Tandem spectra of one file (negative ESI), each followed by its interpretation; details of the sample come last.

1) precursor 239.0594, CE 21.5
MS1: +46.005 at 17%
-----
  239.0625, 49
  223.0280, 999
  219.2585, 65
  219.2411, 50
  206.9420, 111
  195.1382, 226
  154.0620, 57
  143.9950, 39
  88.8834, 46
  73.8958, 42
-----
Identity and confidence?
Tentative formulas, best first: C8H15O6S- (score 0.11, explains 32%). It comes off at 1166 s.

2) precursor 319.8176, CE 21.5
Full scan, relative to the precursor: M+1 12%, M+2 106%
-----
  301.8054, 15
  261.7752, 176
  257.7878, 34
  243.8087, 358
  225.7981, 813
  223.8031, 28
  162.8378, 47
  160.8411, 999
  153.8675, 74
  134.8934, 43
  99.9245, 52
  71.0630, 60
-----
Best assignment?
Likely inorganic or metal-containing ion. (p = 0.80). It comes off at 72 s.

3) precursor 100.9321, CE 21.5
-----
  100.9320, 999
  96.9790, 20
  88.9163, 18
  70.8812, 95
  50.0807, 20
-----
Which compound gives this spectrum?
Likely inorganic or metal-containing ion. (p = 0.65). It comes off at 799 s.

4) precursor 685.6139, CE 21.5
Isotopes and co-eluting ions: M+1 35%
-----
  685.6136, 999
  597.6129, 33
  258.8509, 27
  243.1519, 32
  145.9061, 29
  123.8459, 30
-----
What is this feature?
Likely inorganic or metal-containing ion. (p = 0.65). It comes off at 1181 s.

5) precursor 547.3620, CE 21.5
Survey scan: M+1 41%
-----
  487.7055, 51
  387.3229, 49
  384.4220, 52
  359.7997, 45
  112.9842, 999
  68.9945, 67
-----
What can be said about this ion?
Ion formula probably C30H50F3O5-. This ion alone may not settle the call. It comes off at 962 s.

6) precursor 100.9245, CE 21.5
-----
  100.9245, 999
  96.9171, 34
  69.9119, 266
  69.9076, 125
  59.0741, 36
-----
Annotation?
Likely inorganic or metal-containing ion. (p = 0.65) The spectrum may be mixed. It comes off at 2024 s.

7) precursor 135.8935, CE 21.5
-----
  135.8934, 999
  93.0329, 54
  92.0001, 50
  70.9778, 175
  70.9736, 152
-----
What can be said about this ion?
Likely inorganic or metal-containing ion. (p = 0.65). It comes off at 1912 s.

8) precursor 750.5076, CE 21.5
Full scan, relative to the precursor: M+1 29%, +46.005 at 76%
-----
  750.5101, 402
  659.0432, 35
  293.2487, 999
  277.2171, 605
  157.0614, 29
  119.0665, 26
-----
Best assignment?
Ion formula probably C42H73NO8P-. It comes off at 683 s.
Annotated peaks: m/z 750.5101 precursor; m/z 293.2487 C19H33O2-; m/z 277.2171 C18H29O2-

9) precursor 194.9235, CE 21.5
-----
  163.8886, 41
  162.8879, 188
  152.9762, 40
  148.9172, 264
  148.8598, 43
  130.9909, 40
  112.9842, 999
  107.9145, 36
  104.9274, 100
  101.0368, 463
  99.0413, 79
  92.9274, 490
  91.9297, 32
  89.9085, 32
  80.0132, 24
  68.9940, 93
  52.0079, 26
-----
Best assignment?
Likely inorganic or metal-containing ion. (p = 0.80) The spectrum may be mixed. It comes off at 1666 s.

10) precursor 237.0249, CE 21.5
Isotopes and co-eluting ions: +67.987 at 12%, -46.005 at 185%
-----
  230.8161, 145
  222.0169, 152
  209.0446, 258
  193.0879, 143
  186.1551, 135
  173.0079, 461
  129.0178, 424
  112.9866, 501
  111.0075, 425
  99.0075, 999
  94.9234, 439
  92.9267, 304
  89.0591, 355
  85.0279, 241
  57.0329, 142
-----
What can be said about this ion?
Composition C7H9O9-; not identified further. This ion alone may not settle the call. It comes off at 57 s.

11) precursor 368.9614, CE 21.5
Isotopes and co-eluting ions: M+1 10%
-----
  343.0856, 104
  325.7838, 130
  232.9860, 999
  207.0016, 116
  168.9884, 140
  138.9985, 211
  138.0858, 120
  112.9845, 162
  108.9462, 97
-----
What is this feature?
Tentative formulas, best first: C8H6N2O13P- (score 0.43, explains 44%). It comes off at 2135 s.

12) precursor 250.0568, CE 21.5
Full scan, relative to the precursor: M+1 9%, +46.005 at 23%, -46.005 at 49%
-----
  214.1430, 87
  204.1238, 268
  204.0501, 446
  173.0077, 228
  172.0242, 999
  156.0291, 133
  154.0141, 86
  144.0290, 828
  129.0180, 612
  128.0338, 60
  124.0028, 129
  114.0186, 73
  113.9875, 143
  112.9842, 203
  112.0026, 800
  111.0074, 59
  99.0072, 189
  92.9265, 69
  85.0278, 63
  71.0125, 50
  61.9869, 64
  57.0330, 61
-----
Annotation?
Mass differences fit CH2O2 to 204.0501. It comes off at 57 s.

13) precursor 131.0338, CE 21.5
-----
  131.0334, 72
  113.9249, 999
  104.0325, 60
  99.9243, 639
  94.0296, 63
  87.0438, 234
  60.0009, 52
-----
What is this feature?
Unknown. The spectrum may be mixed. It comes off at 2324 s.

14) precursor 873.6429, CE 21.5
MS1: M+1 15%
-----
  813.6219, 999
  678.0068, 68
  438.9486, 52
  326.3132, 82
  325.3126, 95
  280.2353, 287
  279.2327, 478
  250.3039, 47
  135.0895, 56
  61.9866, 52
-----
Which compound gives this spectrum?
Composition C48H91NO10P-; not identified further. The selected precursor is its M+1 isotope peak. It comes off at 1110 s.

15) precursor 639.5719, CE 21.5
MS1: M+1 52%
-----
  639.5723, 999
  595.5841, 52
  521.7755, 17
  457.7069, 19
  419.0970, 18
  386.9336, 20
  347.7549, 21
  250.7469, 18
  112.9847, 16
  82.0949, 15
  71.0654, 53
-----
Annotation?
Likely inorganic or metal-containing ion. (p = 0.65). It comes off at 1472 s.

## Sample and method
Organism: Solanum lycopersicum
Instrument: Thermo Q Exactive Plus Orbitrap
Preparation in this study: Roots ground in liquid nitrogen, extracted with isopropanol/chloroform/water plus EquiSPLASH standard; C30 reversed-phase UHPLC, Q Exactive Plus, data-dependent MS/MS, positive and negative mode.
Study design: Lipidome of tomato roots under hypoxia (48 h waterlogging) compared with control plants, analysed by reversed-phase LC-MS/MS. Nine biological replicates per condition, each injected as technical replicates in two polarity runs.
Method: C30 reversed phase, negative mode
Extract: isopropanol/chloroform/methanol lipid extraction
Material: roots
Strain: Moneymaker
Treatment: control (no waterlogging)
Project: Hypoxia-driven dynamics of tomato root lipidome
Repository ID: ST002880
